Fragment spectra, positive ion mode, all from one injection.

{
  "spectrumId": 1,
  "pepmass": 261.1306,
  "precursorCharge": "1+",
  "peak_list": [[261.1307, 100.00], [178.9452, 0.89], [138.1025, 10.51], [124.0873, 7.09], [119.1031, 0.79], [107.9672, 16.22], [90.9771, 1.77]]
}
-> Small ions: 138.1025 C7H12N3+, 124.0873 C6H10N3+. Formula: undetermined. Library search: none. Eluted at 843 s.

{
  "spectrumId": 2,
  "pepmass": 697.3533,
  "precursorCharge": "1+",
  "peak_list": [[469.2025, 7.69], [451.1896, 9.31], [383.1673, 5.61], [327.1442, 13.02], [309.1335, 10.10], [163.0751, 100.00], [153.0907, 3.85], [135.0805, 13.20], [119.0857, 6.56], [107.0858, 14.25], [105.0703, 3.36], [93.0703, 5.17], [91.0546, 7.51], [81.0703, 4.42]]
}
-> Small ions: 135.0805 C9H11O+, 119.0857 C9H11+, 107.0858 C8H11+, 93.0703 C7H9+, 91.0546 C7H7+. Ranked ion formulas (unconfirmed): C34H53N2O13+, score 0.17. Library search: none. Eluted at 255 s.

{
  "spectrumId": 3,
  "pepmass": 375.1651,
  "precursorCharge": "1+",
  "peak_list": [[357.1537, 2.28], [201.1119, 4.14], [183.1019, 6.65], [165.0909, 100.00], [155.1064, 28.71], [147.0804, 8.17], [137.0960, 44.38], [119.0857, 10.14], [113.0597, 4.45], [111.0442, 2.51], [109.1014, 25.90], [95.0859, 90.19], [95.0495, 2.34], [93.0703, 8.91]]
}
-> C17H27O9+; most likely C17H26O9 as [M+H]+. No structure assigned. Estimated probability 0.76. Eluted at 254 s.

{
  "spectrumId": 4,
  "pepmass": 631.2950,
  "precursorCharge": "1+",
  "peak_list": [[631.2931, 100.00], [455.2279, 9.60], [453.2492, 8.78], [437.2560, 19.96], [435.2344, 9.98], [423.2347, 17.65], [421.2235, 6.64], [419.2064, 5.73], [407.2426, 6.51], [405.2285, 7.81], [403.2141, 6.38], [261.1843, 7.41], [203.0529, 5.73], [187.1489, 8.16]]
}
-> Formula: undetermined. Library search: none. Eluted at 230 s.

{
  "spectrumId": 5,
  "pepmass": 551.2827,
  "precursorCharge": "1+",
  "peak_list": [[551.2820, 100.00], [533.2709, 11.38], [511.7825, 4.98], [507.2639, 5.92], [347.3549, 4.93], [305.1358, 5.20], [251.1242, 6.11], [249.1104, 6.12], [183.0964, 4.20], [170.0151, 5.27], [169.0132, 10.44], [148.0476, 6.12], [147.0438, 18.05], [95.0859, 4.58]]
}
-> Ion formula probably C27H44NaO10+. Estimated probability 0.59. Eluted at 279 s.

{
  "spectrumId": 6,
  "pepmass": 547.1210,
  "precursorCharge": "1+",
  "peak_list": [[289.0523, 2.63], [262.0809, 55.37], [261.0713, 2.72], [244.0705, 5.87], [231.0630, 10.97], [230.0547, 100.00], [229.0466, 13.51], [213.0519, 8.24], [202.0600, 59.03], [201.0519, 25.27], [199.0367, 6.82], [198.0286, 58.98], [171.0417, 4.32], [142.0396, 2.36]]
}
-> Ranked ion formulas (unconfirmed): C27H24NaO11+, score 0.44. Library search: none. Eluted at 283 s.

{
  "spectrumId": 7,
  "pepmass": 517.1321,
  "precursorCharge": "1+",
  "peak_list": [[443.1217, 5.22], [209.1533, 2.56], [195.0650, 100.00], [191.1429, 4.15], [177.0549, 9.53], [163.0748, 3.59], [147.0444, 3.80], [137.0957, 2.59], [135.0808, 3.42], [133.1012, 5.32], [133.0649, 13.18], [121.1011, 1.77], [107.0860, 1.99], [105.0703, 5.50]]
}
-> Small ions: 133.1012 C10H13+, 105.0703 C8H9+. Ranked ion formulas (unconfirmed): C25H25O12+, score 0.43. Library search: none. Eluted at 209 s.

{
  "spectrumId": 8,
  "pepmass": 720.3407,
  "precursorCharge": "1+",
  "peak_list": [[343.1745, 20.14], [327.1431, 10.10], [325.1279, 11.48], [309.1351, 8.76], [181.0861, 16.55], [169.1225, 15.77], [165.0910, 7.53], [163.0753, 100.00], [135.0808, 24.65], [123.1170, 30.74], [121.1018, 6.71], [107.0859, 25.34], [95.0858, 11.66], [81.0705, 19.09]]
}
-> Small ions: 169.1225 C10H17O2+, 135.0808 C9H11O+, 123.1170 C9H15+, 107.0859 C8H11+, 81.0705 C6H9+. Formula: undetermined. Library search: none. Eluted at 270 s.

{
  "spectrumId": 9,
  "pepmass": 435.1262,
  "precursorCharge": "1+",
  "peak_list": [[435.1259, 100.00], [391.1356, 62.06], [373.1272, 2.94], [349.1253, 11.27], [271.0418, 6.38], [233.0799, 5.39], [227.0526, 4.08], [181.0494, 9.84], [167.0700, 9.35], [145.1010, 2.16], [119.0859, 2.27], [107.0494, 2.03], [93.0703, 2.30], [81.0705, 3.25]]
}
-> C19H24NaO10+; most likely C19H24O10 as [M+Na]+. No structure assigned. A better scan would help confirm this. Estimated probability 0.90. Eluted at 234 s.
Structure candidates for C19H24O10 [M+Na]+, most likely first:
C=CCc1ccc(OC2OC(COC(=O)CC(=O)O)C(O)C(O)C2O)c(OC)c1 (36%)
not listed (64%)

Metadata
Source: Stachytarpheta cayennensis
Mass spectrometer: Q Exactive
Extract: methanol-water (4:1)
Material: plant
Latitude and longitude as deposited: 21.64 N, 158.06 W
Method: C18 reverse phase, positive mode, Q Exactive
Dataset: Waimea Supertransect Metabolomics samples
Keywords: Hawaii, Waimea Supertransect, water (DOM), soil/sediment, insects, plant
